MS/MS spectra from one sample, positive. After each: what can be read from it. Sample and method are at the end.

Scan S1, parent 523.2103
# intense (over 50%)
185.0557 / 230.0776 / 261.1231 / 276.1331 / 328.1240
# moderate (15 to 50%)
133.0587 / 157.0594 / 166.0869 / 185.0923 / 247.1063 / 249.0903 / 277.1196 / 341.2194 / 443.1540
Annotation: C22H31N6O9+; most likely C22H30N6O9 as [M+H]+. No structure assigned. Likely class: Polypeptides. (p = 0.88). It comes off at 2.0 min.
Assigned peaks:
- 328.1240 C12H18N5O6+
- 261.1231 C14H17N2O3+
- 230.0776 C8H12N3O5+
- 185.0923 C8H13N2O3+
- 166.0869 C9H12NO2+
Candidates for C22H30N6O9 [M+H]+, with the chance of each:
- 0.20 NC(=O)CCC(NC(=O)C(CC(=O)O)NC(=O)C(N)CC(N)=O)C(=O)NC(Cc1ccccc1)C(=O)O (in silico)
- 0.80 not listed

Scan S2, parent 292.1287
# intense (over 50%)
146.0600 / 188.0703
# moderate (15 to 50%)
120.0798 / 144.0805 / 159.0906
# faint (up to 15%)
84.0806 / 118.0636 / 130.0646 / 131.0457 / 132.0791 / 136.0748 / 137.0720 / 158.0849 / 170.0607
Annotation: Tentatively NC(CO)C(=O)NC(Cc1c[nH]c2ccccc12)C(=O)O or a related isomer (C14H17N3O4, [M+H]+). Likely class: Carboxylic acids and derivatives. (p = 0.64). It comes off at 2.0 min.
Assigned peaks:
- 188.0703 C11H10NO2+
- 170.0607 C11H8NO+
- 159.0906 C10H11N2+
- 146.0600 C9H8NO+
- 144.0805 C10H10N+
- 137.0720 C7H9N2O+
- 136.0748 C8H10NO+
- 132.0791 C9H10N+
- 131.0457 C4H7N2O3+
- 130.0646 C9H8N+
- 120.0798 C8H10N+
- 118.0636 C8H8N+
- 84.0806 C5H10N+
Candidates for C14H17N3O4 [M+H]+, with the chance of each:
- 0.64 NC(CO)C(=O)NC(Cc1c[nH]c2ccccc12)C(=O)O
- 0.36 not listed

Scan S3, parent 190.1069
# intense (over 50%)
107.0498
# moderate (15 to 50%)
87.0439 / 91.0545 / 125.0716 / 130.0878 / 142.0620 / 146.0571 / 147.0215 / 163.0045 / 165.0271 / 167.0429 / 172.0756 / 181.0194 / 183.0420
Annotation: Ion formula probably C8H16NO4+. Some main peaks are unassigned, so the spectrum may be mixed. It comes off at 2.2 min.

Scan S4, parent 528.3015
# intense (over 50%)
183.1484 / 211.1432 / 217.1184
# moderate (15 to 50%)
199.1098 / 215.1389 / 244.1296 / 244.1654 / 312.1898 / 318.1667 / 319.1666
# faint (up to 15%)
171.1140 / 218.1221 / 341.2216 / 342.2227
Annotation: C24H42N5O8+; most likely C24H41N5O8 as [M+H]+. No structure assigned. Likely class: Polypeptides. (p = 0.89). It comes off at 2.3 min.
Assigned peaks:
- 342.2227 C13H32N3O7+
- 244.1654 C11H22N3O3+
- 244.1296 C10H18N3O4+
- 217.1184 C9H17N2O4+
- 215.1389 C10H19N2O3+
- 211.1432 C11H19N2O2+
- 183.1484 C10H19N2O+
- 171.1140 C8H15N2O2+

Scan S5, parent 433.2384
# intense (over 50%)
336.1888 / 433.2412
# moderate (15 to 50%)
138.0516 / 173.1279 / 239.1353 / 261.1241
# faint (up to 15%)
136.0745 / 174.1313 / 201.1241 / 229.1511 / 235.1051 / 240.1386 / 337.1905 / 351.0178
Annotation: Ion formula probably C20H34N4NaO5+. A better scan would help confirm this. (p = 0.63). It comes off at 2.3 min.
Assigned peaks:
- 433.2412 C20H34N4NaO5+ precursor
- 229.1511 C9H22N2NaO3+
- 173.1279 C8H17N2O2+
Candidates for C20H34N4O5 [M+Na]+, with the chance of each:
- 0.12 CC(C)C(N)C(=O)NC(C(=O)N1CCCC1C(=O)N1CCCC1C(=O)O)C(C)C
- 0.88 not listed

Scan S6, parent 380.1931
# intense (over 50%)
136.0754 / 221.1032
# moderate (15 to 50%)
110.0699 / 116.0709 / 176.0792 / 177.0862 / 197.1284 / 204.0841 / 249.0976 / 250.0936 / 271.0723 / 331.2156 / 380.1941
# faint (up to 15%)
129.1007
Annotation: Ion formula probably C17H26N5O5+. (p = 0.54). It comes off at 2.4 min.
Assigned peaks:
- 380.1941 C17H26N5O5+ precursor
- 250.0936 C10H12N5O3+
- 249.0976 C11H13N4O3+
- 221.1032 C10H13N4O2+
- 197.1284 C10H17N2O2+
- 177.0862 C6H13N2O4+
- 136.0754 C8H10NO+
- 116.0709 C5H10NO2+
- 110.0699 C5H8N3+

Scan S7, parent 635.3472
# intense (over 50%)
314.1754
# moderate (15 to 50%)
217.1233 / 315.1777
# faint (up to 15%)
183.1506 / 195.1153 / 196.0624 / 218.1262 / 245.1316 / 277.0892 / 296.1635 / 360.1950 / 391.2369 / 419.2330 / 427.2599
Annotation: Ion formula probably C30H47N6O9+. A better scan would help confirm this. (p = 0.70). It comes off at 3.3 min.
Assigned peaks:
- 419.2330 C21H31N4O5+
- 314.1754 C19H24NO3+
- 245.1316 C19H17+
- 217.1233 C14H17O2+

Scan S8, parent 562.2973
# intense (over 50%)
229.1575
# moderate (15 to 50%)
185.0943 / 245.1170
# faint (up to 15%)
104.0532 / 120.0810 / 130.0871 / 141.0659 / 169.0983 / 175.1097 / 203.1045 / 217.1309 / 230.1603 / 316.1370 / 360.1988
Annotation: C24H44N5O8S+; most likely C24H43N5O8S as [M+H]+. No structure assigned. (p = 0.88). It comes off at 3.3 min.
Assigned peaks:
- 316.1370 C14H22NO7+
- 245.1170 C15H17O3+
- 217.1309 C8H17N4O3+
- 169.0983 C8H13N2O2+
- 141.0659 C6H9N2O2+
- 130.0871 C6H12NO2+
- 120.0810 C8H10N+
- 104.0532 C4H10NS+

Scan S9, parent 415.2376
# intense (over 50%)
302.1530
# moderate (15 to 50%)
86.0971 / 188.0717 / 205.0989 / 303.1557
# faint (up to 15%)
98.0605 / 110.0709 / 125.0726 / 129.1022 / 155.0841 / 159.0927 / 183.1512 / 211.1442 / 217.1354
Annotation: Tentatively CC(C)CC(N)C(=O)N1CCCC1C(=O)NC(Cc1c[nH]c2ccccc12)C(=O)O or a related isomer (C22H30N4O4, [M+H]+). Likely class: Carboxylic acids and derivatives. (p = 0.52). It comes off at 3.7 min.
Assigned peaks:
- 217.1354 C13H17N2O+
- 211.1442 C11H19N2O2+
- 188.0717 C11H10NO2+
- 183.1512 C10H19N2O+
- 159.0927 C10H11N2+
- 155.0841 C12H11+
- 129.1022 C6H13N2O+
- 125.0726 C6H9N2O+
- 110.0709 C5H8N3+
- 98.0605 C5H8NO+
- 86.0971 C5H12N+
Candidates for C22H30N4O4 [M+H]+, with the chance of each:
- 0.16 CC(C)CC(N)C(=O)N1CCCC1C(=O)NC(Cc1c[nH]c2ccccc12)C(=O)O
- 0.84 not listed

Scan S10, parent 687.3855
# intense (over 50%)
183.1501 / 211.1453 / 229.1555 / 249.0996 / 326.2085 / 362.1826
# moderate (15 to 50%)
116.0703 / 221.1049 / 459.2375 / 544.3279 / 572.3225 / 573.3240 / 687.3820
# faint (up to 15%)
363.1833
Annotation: C33H51N8O8+; most likely C33H50N8O8 as [M+H]+. No structure assigned. Likely class: Polypeptides. A better scan would help confirm this. (p = 0.89). It comes off at 3.8 min.
Assigned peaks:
- 687.3820 C33H51N8O8+ precursor
- 229.1555 C11H21N2O3+
- 211.1453 C11H19N2O2+
- 183.1501 C10H19N2O+
- 116.0703 C5H10NO2+

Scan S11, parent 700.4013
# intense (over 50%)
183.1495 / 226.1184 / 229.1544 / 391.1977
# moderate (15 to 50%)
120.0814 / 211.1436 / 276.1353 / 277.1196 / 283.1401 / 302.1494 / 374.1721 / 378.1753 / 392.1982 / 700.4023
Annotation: Unknown. It comes off at 3.8 min.

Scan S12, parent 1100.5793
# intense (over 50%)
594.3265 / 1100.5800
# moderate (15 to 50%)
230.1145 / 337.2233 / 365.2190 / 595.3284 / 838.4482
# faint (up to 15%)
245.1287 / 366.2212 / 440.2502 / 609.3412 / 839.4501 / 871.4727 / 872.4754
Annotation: The ion is C55H78N11O13+. Likely class: Carboxylic acids and derivatives. (p = 0.98). It comes off at 3.9 min.

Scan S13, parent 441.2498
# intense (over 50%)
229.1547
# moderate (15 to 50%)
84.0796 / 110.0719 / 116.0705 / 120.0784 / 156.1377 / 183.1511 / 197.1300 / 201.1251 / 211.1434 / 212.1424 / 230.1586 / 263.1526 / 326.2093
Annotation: Low-mass fragments fit 116.0705 C5H10NO2+, 84.0796 C5H10N+. Commonly read as 84.0796 (lysine or pipecolate immonium), though other structures fit. Tentative formulas, best first: C24H33N4O4+ (score 0.10, explains 91%). It comes off at 4.0 min.

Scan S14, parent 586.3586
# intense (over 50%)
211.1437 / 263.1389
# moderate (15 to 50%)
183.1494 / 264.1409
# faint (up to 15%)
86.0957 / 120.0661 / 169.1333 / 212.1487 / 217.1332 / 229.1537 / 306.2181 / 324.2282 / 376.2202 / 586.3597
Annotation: Tentatively CC(C)CC(N)C(=O)N1CCCC1C(=O)NC(CC(C)C)C(=O)N1CCCC1C(=O)NC(Cc1ccccc1)C(=O)O or a related isomer (C31H47N5O6, [M+H]+). (p = 0.52). It comes off at 4.2 min.
Assigned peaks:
- 586.3597 C31H48N5O6+ precursor
- 306.2181 C17H28N3O2+
- 263.1389 C14H19N2O3+
- 229.1537 C11H21N2O3+
- 217.1332 C13H17N2O+
- 211.1437 C11H19N2O2+
- 183.1494 C10H19N2O+
- 169.1333 C9H17N2O+
- 120.0661 C4H10NO3+
- 86.0957 C5H12N+
Candidates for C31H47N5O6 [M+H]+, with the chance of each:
- 0.34 CC(C)CC(N)C(=O)N1CCCC1C(=O)NC(CC(C)C)C(=O)N1CCCC1C(=O)NC(Cc1ccccc1)C(=O)O
- 0.66 not listed

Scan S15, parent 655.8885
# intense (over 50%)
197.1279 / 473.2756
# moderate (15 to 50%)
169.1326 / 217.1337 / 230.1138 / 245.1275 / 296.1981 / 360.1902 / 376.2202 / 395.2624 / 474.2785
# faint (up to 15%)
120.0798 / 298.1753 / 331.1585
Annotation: No annotation. It comes off at 4.4 min.

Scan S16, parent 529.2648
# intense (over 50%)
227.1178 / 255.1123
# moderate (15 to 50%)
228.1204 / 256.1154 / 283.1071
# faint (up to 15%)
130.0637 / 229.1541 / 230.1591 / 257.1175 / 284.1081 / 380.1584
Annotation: C27H37N4O7+; most likely C27H36N4O7 as [M+H]+. No structure assigned. This ion alone may not settle the call. (p = 0.80). It comes off at 4.5 min.
Assigned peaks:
- 380.1584 C21H22N3O4+
- 255.1123 C15H15N2O2+
- 229.1541 C11H21N2O3+
- 227.1178 C14H15N2O+
- 130.0637 C9H8N+

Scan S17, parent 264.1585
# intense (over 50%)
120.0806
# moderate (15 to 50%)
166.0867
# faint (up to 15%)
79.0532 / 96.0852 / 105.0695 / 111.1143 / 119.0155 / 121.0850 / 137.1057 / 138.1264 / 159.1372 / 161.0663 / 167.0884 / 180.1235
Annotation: Tentatively Phe-C6:0, CCCCCC(=O)NC(Cc1ccccc1)C(=O)O or a related isomer (C15H21NO3, [M+H]+). Likely class: Carboxylic acids and derivatives. (p = 0.57). It comes off at 5.0 min.
Assigned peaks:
- 166.0867 C9H12NO2+ loss of C6H10O
- 159.1372 C9H19O2+
- 138.1264 C9H16N+
- 120.0806 C8H10N+
- 105.0695 C8H9+
- 79.0532 C6H7+
Candidates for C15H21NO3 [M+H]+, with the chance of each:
- 0.18 Phe-C6:0, CCCCCC(=O)NC(Cc1ccccc1)C(=O)O
- 0.18 2-(4-methylpentanoylamino)-3-phenylpropanoic acid, CC(C)CCC(=O)NC(Cc1ccccc1)C(=O)O
- 0.64 not listed

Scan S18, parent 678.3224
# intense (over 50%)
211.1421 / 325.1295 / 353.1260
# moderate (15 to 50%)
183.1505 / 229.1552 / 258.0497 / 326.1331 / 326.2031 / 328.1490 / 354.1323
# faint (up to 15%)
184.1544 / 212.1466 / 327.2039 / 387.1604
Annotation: No confident match or formula. It comes off at 5.0 min.

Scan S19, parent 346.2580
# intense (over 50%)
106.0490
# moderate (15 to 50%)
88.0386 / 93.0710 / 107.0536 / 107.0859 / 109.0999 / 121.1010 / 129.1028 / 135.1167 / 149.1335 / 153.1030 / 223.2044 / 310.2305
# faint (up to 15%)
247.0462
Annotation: Ion formula probably C18H36NO5+. (p = 0.58). It comes off at 5.1 min.
Assigned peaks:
- 223.2044 C15H27O+
- 149.1335 C11H17+
- 135.1167 C10H15+
- 121.1010 C9H13+
- 109.0999 C8H13+
- 107.0859 C8H11+
- 106.0490 C3H8NO3+
- 93.0710 C7H9+
- 88.0386 C3H6NO2+

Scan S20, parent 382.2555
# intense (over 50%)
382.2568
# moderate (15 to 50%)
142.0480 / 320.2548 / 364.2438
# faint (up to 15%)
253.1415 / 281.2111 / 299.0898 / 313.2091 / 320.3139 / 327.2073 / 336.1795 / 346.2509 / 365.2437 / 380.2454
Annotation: Ion formula probably C19H37NNaO5+. Likely class: Carboxylic acids and derivatives. (p = 0.83). It comes off at 5.4 min.
Assigned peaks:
- 382.2568 C19H37NNaO5+ precursor
- 364.2438 C19H35NNaO4+ loss of H2O
- 320.2548 C18H35NNaO2+ loss of CH2O3
- 253.1415 C12H22NaO4+
- 142.0480 C4H9NNaO3+
Candidates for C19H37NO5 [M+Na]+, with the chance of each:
- 0.11 CCCCCCCCCCCCC(O)CC(=O)NC(C(=O)O)C(C)O (in silico)
- 0.89 not listed

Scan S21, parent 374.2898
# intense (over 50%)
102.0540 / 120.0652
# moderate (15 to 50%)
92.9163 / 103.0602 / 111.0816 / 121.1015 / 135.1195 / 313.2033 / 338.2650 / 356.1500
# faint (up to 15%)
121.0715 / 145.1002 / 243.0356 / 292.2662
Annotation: The ion is C20H40NO5+. Some main peaks are unassigned, so the spectrum may be mixed. It comes off at 5.7 min.

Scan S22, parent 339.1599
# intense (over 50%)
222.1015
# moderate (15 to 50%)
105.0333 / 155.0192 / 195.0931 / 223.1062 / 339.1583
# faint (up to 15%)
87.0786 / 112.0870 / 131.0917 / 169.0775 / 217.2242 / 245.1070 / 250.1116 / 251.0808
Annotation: C22H19N4+; most likely C22H18N4 as [M+H]+. No structure assigned. Likely class: Indoles and derivatives. A better scan would help confirm this. (p = 0.92). It comes off at 5.8 min.
Assigned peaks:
- 339.1583 C22H19N4+ precursor
- 245.1070 C17H13N2+ loss of C5H6N2
- 222.1015 C14H12N3+
- 195.0931 C13H11N2+
- 169.0775 C11H9N2+
- 112.0870 C5H10N3+
Candidates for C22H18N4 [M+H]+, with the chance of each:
- 0.41 2,5-bis(3-indolylmethyl)pyrazine, c1ccc2c(Cc3cnc(Cc4c[nH]c5ccccc45)cn3)c[nH]c2c1
- 0.59 not listed

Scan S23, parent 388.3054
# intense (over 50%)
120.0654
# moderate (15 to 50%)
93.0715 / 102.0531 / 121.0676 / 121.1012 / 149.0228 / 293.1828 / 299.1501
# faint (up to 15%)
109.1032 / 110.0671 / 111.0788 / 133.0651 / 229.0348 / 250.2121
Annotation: Ion formula probably C21H42NO5+. Some main peaks are unassigned, so the spectrum may be mixed. It comes off at 6.0 min.

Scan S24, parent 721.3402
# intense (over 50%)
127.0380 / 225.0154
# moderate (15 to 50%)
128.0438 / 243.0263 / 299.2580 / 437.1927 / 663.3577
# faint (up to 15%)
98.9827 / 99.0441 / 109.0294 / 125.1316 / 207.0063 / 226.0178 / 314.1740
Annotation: Low-mass fragments fit 125.1316 C9H17+. It comes off at 6.0 min.

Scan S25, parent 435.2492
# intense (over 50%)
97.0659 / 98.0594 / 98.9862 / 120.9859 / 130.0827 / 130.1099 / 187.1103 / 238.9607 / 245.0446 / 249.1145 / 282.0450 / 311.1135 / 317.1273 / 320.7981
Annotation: Ion formula probably C21H40O7P+. This ion alone may not settle the call. Some main peaks are unassigned, so the spectrum may be mixed. It comes off at 6.5 min.

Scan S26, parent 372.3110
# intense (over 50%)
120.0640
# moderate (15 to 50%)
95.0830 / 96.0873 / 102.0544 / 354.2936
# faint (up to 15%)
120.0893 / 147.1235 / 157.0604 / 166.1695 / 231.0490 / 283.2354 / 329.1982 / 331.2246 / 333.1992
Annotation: Ion formula probably C21H42NO4+. Some main peaks are unassigned, so the spectrum may be mixed. It comes off at 7.8 min.

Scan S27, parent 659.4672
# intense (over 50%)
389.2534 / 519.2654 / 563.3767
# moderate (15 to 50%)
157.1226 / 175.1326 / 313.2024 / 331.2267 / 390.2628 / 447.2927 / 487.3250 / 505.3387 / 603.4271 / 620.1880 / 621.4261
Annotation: Ion formula probably C36H68O8P+. This ion alone may not settle the call. It comes off at 8.8 min.

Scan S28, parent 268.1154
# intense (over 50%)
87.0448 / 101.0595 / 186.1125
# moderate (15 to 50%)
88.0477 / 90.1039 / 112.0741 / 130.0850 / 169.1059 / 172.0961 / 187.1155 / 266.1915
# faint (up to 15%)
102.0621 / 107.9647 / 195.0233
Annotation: Low-mass fragments fit 90.1039 C3H12N3+, 87.0448 C4H7O2+. It comes off at 10.4 min.

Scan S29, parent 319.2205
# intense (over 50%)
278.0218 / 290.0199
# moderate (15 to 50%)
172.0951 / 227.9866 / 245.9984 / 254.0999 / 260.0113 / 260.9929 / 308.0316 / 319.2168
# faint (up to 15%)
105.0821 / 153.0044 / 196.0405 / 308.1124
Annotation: Unknown. It comes off at 10.7 min.

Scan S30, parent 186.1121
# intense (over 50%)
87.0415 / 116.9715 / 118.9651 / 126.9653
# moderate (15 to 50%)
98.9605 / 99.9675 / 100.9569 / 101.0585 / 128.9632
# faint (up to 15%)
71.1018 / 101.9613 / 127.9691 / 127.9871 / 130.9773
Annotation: Ion formula probably C9H16NO3+. The call may need more than this one scan. Some main peaks are unassigned, so the spectrum may be mixed. It comes off at 11.8 min.

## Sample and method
Source given for the study: environmental samples
MS platform: maXis
Preparation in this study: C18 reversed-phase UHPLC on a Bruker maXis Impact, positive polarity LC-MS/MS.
Material: bacterial isolate
Setting: cave
Project: Cave Bacteria Metabolic Profiling
Repository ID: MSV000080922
